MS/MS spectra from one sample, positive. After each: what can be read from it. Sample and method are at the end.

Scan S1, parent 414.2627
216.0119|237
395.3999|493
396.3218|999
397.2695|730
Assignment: The ion is C25H36NO4+. A better scan would help confirm this. Some main peaks are unassigned, so the spectrum may be mixed. tR 1841 s.

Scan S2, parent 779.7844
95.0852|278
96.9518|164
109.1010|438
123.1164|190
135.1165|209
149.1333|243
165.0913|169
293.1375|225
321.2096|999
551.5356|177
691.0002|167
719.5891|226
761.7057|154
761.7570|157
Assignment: Tentative composition C51H103O4+. A better scan would help confirm this. tR 1847 s.

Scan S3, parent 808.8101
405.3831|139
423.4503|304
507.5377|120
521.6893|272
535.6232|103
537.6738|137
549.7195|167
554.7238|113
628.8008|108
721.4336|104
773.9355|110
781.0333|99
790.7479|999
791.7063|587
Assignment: Tentative composition C52H106NO4+. A better scan would help confirm this. tR 1829 s.

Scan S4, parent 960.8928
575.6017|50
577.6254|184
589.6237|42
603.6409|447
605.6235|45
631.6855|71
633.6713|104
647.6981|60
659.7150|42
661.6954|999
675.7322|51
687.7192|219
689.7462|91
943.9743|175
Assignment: Tentative composition C61H118NO6+. tR 1838 s.

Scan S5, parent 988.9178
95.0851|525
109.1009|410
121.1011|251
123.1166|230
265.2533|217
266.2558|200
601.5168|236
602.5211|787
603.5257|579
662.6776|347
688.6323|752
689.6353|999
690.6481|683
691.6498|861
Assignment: Tentative composition C63H120NO6+. What was isolated is the M+2 isotope of that ion. Confidence 0.80. tR 1848 s.

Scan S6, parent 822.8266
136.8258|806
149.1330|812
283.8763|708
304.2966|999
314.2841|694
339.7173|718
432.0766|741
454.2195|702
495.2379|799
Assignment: Tentative composition C53H108NO4+. A better scan would help confirm this. tR 1847 s.

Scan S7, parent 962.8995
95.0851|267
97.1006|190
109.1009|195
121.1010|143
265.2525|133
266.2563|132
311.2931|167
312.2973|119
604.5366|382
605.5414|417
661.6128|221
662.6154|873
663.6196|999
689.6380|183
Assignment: Tentative composition C61H118NO6+. What was isolated is the M+2 isotope of that ion. tR 1839 s.

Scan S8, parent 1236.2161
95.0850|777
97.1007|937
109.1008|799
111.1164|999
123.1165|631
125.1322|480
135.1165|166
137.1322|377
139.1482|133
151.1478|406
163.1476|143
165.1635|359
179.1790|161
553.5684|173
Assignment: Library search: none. No formula scored well. Small ions: 165.1635 C12H21+, 163.1476 C12H19+, 151.1478 C11H19+, 139.1482 C10H19+, 137.1322 C10H17+, 135.1165 C10H15+, 125.1322 C9H17+, 123.1165 C9H15+, 111.1164 C8H15+, 109.1008 C8H13+, 97.1007 C7H13+, 95.0850 C7H11+. tR 1831 s.

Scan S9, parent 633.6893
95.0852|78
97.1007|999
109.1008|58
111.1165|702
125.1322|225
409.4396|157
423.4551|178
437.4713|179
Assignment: C44H89O+; most likely C44H88O as [M+H]+. No structure assigned. Confidence 0.86. tR 1819 s.
Candidates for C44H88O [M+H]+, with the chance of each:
  2-dotetracontyloxirane, CCCCCCCCCCCCCCCCCCCCCCCCCCCCCCCCCCCCCCCCCCC1CO1 (0.04)
  tetratetracontan-22-one, CCCCCCCCCCCCCCCCCCCCCCC(=O)CCCCCCCCCCCCCCCCCCCCC (0.04)
  not listed (0.92)
Peaks:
  95.0852 = C7H11+
  97.1007 = C7H13+
  109.1008 = C8H13+
  111.1165 = C8H15+
  125.1322 = C9H17+
  409.4396 = C28H57O+
  423.4551 = C29H59O+
  437.4713 = C30H61O+

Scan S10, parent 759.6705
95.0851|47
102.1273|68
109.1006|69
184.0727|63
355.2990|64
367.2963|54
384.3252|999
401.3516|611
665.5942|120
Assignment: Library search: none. Tentative formulas, best first: C44H92N2O5P+ 0.19; C46H87N4O4+ 0.14. Small ions: 109.1006 C8H13+, 102.1273 C6H16N+. tR 1843 s.

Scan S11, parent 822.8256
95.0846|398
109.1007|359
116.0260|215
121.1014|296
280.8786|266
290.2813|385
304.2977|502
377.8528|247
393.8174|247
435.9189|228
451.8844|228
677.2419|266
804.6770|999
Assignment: Tentative composition C53H108NO4+. A better scan would help confirm this. tR 1838 s.

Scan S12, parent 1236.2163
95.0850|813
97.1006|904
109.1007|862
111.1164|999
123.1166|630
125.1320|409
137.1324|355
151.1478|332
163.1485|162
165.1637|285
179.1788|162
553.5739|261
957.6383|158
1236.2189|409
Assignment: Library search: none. No formula scored well. Small ions: 165.1637 C12H21+, 163.1485 C12H19+, 151.1478 C11H19+, 137.1324 C10H17+, 125.1320 C9H17+, 123.1166 C9H15+, 111.1164 C8H15+, 109.1007 C8H13+, 97.1006 C7H13+, 95.0850 C7H11+. tR 1840 s.

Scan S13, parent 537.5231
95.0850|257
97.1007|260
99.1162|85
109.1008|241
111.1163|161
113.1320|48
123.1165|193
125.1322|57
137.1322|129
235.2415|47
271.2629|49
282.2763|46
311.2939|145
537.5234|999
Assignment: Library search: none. Tentative formulas, best first: C35H69O3+ 0.83. If right, neutral C35H68O3, [M+H]+. Assuming C35H69O3+: assigned ions: 311.2939 C20H39O2+, 271.2629 C17H35O2+, 235.2415 C17H31+, 137.1322 C10H17+, 125.1322 C9H17+, 123.1165 C9H15+, 113.1320 C8H17+, 111.1163 C8H15+, 109.1008 C8H13+, 99.1162 C7H15+, 97.1007 C7H13+, 95.0850 C7H11+. tR 1827 s.

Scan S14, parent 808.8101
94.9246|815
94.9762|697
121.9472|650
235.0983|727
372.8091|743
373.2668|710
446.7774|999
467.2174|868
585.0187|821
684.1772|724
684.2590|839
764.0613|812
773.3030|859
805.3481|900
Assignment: Tentative composition C52H106NO4+. A better scan would help confirm this. tR 1828 s.

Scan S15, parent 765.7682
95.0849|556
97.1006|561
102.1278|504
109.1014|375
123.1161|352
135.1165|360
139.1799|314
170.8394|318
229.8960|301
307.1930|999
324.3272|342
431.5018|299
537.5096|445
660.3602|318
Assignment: Tentative composition C50H101O4+. A better scan would help confirm this. tR 1820 s.

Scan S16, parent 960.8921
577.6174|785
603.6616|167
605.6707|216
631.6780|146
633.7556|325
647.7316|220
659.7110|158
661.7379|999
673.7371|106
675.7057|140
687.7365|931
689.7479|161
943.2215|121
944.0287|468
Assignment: Tentative composition C61H118NO6+. tR 1830 s.

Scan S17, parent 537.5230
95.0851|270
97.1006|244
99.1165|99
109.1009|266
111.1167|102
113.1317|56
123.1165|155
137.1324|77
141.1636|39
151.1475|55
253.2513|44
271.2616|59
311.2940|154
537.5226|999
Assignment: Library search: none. Tentative formulas, best first: C35H69O3+ 0.88. If right, neutral C35H68O3, [M+H]+. Assuming C35H69O3+: peaks explained: 311.2940 C20H39O2+, 271.2616 C17H35O2+, 253.2513 C17H33O+, 151.1475 C11H19+, 141.1636 C10H21+, 137.1324 C10H17+, 123.1165 C9H15+, 113.1317 C8H17+, 111.1167 C8H15+, 109.1009 C8H13+, 99.1165 C7H15+, 97.1006 C7H13+, 95.0851 C7H11+. tR 1843 s.

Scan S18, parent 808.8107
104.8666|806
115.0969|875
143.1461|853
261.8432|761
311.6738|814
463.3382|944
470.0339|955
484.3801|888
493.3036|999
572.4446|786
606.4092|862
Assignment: Tentative composition C52H106NO4+. A better scan would help confirm this. tR 1819 s.

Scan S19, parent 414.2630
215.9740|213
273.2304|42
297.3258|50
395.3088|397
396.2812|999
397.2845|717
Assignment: The ion is C25H36NO4+. A better scan would help confirm this. Some main peaks are unassigned, so the spectrum may be mixed. tR 1823 s.

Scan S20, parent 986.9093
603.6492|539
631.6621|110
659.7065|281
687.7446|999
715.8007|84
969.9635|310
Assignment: Tentative composition C63H120NO6+. tR 1833 s.

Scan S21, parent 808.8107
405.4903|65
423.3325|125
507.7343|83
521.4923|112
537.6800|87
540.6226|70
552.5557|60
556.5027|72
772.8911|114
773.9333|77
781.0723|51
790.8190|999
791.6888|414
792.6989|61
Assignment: Tentative composition C52H106NO4+. A better scan would help confirm this. tR 1820 s.

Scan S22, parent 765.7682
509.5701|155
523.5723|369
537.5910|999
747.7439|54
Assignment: Tentative composition C50H101O4+. A better scan would help confirm this. Some main peaks are unassigned, so the spectrum may be mixed. tR 1821 s.

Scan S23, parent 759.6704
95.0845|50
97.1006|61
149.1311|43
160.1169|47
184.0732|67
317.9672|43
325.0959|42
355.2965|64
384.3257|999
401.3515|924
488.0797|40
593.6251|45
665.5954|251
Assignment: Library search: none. No formula scored well. Small ions: 97.1006 C7H13+, 95.0845 C7H11+. tR 1824 s.

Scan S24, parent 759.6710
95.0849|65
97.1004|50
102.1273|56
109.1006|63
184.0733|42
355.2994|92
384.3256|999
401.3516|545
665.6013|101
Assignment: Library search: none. No formula scored well. Small ions: 109.1006 C8H13+, 102.1273 C6H16N+, 95.0849 C7H11+. tR 1834 s.

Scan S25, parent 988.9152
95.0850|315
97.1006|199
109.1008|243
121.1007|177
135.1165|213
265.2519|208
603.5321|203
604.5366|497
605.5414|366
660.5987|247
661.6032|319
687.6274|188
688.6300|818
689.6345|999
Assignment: The ion is C63H120NO6+. What was isolated is the M+2 isotope of that ion. tR 1832 s.

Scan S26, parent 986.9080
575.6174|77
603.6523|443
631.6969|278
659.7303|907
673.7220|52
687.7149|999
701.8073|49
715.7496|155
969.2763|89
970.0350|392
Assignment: Tentative composition C63H120NO6+. tR 1825 s.

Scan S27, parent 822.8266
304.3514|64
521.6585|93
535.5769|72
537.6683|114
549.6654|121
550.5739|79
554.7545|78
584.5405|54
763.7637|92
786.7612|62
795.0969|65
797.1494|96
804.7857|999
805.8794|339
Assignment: Tentative composition C53H108NO4+. A better scan would help confirm this. tR 1847 s.

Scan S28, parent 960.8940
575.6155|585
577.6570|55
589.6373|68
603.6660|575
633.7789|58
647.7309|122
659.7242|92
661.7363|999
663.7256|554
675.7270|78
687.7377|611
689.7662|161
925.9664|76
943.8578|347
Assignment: Tentative composition C61H118NO6+. tR 1847 s.

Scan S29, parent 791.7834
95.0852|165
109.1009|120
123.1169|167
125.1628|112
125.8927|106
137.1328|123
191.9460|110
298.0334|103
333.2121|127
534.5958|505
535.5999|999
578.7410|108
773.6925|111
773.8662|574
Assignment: Tentative composition C52H103O4+. This ion alone may not settle the call. tR 1827 s.

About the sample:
Source given for the study: soil microbial community
Mass spectrometer: LTQ Orbitrap Velos Pro
Sample: treatment: rewetting with water to 19% gravimetric water; material: arid grassland soil; method: LC-MS/MS positive mode, reversed-phase lipidomics; time: 20 min after wet-up
Project: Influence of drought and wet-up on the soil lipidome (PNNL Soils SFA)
Keywords: soil lipidomics, drought, wet-up
Accession: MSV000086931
